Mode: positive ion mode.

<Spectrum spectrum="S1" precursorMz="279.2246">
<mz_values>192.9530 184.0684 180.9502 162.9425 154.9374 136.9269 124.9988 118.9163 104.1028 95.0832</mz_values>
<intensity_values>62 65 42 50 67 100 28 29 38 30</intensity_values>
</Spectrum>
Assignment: No formula scored well. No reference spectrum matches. RT 534 s.

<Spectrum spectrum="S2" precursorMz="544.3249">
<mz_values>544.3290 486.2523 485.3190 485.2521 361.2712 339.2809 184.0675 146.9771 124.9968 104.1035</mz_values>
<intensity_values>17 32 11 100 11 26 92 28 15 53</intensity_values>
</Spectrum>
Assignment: Mass differences fit C3H9N to 485.2521. No formula scored well. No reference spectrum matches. RT 542 s.

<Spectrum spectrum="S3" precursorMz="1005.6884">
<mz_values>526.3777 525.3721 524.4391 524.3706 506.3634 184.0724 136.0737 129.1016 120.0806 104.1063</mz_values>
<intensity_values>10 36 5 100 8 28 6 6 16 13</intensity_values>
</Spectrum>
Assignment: By mass alone: 104.1063 C5H14NO+. No formula scored well. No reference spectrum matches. RT 567 s.

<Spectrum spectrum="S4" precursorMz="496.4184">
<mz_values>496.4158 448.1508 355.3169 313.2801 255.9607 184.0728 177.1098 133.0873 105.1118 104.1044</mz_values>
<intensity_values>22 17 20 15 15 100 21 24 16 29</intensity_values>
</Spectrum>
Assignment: By mass alone: 105.1118 C3H13N4+. No formula scored well. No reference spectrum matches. RT 578 s.

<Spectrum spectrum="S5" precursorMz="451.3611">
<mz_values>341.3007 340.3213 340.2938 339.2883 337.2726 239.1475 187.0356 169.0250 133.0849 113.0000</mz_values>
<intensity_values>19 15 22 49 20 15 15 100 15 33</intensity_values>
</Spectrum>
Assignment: No formula scored well. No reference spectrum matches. RT 578 s.

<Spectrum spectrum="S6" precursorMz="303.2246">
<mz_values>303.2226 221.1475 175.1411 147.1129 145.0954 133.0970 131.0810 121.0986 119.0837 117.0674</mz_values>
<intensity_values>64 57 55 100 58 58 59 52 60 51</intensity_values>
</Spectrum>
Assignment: By mass alone: 145.0954 C6H13N2O2+. Formula candidates: C15H31N2O4+, score 0.67. The first would be C15H30N2O4 as [M+H]+. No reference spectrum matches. RT 624 s.

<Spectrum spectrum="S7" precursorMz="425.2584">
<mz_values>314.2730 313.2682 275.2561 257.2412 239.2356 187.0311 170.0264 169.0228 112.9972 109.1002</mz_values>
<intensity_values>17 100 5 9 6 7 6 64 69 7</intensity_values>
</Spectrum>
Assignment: By mass alone: 169.0228 C6H5N2O4+, 109.1002 C8H13+. No formula scored well. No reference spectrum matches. RT 629 s.

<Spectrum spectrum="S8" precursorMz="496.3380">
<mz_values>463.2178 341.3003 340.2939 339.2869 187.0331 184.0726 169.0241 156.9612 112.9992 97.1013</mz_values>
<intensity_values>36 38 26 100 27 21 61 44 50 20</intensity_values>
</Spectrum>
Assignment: Ion formula probably C24H51NO7P+. RT 632 s.

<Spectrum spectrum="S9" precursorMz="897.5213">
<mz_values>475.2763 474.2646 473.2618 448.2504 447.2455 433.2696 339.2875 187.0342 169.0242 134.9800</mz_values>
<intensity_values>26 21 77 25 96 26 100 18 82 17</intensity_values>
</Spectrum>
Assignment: No formula scored well. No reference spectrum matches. RT 634 s.

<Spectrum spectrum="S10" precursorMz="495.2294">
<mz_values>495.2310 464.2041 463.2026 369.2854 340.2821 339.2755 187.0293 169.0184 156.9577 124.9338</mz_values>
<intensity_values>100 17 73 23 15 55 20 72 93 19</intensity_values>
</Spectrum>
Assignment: Mass differences fit CH4O to 463.2026. No formula scored well. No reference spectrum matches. RT 655 s.

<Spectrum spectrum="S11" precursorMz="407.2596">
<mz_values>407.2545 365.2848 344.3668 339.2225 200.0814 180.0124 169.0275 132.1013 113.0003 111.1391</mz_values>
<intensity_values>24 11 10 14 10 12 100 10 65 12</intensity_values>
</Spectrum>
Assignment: No formula scored well. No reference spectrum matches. RT 687 s.

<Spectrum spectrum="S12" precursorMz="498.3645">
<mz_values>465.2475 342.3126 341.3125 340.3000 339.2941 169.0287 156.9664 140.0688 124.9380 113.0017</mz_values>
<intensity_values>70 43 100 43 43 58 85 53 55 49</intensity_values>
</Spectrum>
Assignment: No formula scored well. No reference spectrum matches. RT 689 s.

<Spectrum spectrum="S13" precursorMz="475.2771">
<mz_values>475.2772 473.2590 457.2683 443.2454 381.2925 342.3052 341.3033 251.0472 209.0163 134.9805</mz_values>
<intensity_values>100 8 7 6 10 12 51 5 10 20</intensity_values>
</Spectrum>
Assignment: Tentatively CCCCCCCCCCCCCCCCCC(=O)OCC(O)COP(=O)(O)OC or a related isomer (C22H45O7P, [M+Na]+). Class: Glycerophospholipids. RT 722 s.
Chance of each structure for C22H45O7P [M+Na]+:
- CCCCCCCCCCCCCCCCCC(=O)OCC(O)COP(=O)(O)OC (0.67)
- other (0.33)

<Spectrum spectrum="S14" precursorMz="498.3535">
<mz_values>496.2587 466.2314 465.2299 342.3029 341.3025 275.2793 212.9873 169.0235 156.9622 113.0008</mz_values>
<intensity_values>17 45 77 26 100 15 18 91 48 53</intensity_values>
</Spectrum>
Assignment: No formula scored well. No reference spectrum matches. RT 731 s.

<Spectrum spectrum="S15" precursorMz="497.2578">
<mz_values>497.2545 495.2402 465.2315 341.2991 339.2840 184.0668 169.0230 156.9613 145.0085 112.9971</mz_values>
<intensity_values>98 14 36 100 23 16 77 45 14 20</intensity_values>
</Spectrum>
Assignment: Mass differences fit CH4O to 465.2315. No formula scored well. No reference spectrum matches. RT 733 s.

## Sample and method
Species: Homo sapiens
Acquired on: maXis
Preparation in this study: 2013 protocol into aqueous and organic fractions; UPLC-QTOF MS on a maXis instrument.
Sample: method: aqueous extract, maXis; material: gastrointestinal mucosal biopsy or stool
Title: Human dataset
